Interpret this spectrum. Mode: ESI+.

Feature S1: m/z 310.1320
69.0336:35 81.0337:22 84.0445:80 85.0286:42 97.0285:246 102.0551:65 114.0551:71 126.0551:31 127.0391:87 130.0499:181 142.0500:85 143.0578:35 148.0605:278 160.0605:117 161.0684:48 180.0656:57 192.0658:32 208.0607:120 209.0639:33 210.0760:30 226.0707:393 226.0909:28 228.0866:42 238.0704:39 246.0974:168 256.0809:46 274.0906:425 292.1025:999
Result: Tentatively NC(=O)CCC(NCC(=O)C(O)C(O)C(O)CO)C(=O)O or a related isomer (C11H20N2O8, [M+H]+). What was isolated is the M+1 isotope of that ion. Estimated probability 0.51. The spectrum may be mixed. Retention time: 9.3 min. Collision energy 30.

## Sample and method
Species: Arabidopsis thaliana
Mass spectrometer: Thermo Q Exactive HF hybrid Orbitrap
Sample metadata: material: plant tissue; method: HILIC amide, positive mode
Title: Arabidopsis Nit1 knockout metabolomics
